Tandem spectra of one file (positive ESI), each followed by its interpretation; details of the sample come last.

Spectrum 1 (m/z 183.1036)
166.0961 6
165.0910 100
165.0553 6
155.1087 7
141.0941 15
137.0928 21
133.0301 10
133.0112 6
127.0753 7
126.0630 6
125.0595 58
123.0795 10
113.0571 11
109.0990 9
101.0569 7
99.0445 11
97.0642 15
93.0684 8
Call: Small ions: 99.0445 C5H7O2+. Elutes at 1.3 min.

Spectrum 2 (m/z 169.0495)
169.0496 100 C8H9O4+ (precursor)
160.0527 2
154.0269 2
151.0690 3
151.0349 2
141.0543 33 C7H9O3+ (loss of CO)
140.0197 2
129.9749 2
127.0699 2
126.0338 8
125.0609 4
123.9970 2
111.0425 5
111.0022 2
109.0282 11 C6H5O2+ (loss of C2H4O2)
105.0430 1
93.0358 2
81.0698 3 C6H9+ (loss of C2O4)
Call: C8H9O4+; most likely C8H8O4 as [M+H]+. No structure assigned. A better scan would help confirm this. Elutes at 1.6 min.
Chance of each structure for C8H8O4 [M+H]+: 2,6-Dimethoxyquinone, COC1=CC(=O)C=C(OC)C1=O: 23%; 3-hydroxy-4-methoxy-6-oxocyclohexa-2,4-diene-1-carbaldehyde, COC1=CC(=O)C(C=O)C=C1O: 8%; 3-methoxy-5-methylcyclohex-5-ene-1,2,4-trione, COC1C(=O)C(=O)C=C(C)C1=O: 5%; other: 64%

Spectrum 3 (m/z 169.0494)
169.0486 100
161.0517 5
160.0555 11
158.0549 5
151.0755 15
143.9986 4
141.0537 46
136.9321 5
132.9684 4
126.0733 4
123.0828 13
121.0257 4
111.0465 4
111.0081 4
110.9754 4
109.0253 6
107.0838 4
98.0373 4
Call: C8H9O4+; most likely C8H8O4 as [M+H]+. No structure assigned. Elutes at 1.4 min.

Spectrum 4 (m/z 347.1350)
310.1857 6
303.1471 5
264.1833 5
246.0423 4
199.0897 7
195.0372 10
193.0555 8
186.0861 25
185.0797 100 C9H13O4+
184.9953 5
154.0639 11
153.0544 17 C8H9O3+
151.0430 5
140.0470 6
137.0229 6 C7H5O3+
128.0403 5
123.0509 5
113.9653 6
Call: Tentative composition C15H23O9+. Elutes at 1.6 min.

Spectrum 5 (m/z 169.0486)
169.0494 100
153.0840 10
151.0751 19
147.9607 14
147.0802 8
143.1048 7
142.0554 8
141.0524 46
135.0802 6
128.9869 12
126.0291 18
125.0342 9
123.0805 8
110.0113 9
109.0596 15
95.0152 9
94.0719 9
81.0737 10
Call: Tentative composition C8H9O4+. A better scan would help confirm this. Elutes at 1.3 min.

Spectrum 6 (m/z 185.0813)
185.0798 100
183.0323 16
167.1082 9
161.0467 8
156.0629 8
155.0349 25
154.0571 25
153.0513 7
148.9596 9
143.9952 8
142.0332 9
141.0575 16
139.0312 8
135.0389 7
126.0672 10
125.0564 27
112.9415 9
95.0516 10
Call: The ion is C9H13O4+. A better scan would help confirm this. Elutes at 1.6 min.

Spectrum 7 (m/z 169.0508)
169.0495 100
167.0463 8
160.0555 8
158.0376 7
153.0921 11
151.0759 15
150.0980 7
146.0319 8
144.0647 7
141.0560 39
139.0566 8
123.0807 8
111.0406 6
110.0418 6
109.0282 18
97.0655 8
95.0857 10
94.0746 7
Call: Precursor loses CO to 141.0560. Small ions: 109.0282 C6H5O2+. Elutes at 1.3 min.

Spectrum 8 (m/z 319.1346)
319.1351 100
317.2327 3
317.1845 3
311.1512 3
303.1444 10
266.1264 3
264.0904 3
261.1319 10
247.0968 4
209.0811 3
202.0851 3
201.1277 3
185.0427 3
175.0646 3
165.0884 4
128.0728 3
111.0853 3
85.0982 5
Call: Tentative composition C12H24NaO8+. A better scan would help confirm this. Elutes at 1.7 min.

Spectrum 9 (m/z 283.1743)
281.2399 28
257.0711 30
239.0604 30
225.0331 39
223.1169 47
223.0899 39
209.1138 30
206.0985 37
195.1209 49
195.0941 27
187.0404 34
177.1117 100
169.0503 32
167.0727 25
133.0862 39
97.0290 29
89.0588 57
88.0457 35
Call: Tentatively Hexaethylene glycol, OCCOCCOCCOCCOCCOCCO or a related isomer (C12H26O7, [M+H]+). Elutes at 1.4 min.

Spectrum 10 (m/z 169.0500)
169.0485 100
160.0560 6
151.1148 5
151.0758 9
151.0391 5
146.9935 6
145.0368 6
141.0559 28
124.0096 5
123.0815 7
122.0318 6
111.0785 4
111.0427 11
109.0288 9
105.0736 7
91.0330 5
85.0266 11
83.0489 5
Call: The ion is C8H9O4+. A better scan would help confirm this. Elutes at 1.4 min.

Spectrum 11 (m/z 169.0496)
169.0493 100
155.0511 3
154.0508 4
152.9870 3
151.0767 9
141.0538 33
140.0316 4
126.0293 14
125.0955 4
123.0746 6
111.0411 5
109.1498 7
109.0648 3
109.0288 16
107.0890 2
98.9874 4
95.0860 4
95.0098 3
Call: C8H9O4+; most likely C8H8O4 as [M+H]+. No structure assigned. Elutes at 1.4 min.

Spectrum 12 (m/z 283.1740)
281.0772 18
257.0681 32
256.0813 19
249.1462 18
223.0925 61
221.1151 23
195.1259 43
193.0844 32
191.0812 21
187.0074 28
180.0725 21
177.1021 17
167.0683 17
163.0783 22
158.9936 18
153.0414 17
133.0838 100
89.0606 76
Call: Tentative composition C12H27O7+. A better scan would help confirm this. Elutes at 1.4 min.

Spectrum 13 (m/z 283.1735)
281.1376 9
266.1451 8
257.0776 10
239.0765 10
222.0799 10
221.1125 8
193.0361 10
191.0230 9
187.9003 8
184.0958 12
183.0997 14
177.1058 8
164.0768 11
161.0975 8
136.9287 14
133.0886 10
89.0596 100 C4H9O2+
83.0863 11 C6H11+
Call: [M+H]+ of C12H26O7; best candidate, uncertain: Hexaethylene glycol, OCCOCCOCCOCCOCCOCCO. A better scan would help confirm this. Elutes at 1.4 min.
Chance of each structure for C12H26O7 [M+H]+: Hexaethylene glycol, OCCOCCOCCOCCOCCOCCO: 54%; other: 46%

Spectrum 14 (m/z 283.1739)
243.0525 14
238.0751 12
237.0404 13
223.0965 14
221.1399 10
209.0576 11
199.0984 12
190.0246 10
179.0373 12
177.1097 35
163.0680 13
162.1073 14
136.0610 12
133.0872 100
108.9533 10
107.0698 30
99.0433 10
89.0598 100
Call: The ion is C12H27O7+. A better scan would help confirm this. Elutes at 1.4 min.

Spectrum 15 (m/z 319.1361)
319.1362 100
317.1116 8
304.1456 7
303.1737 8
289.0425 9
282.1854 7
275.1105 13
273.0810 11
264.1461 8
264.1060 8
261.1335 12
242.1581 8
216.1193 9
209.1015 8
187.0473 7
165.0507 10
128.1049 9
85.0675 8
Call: Tentative composition C12H24NaO8+. This spectrum alone may not be enough to confirm it. Elutes at 1.5 min.
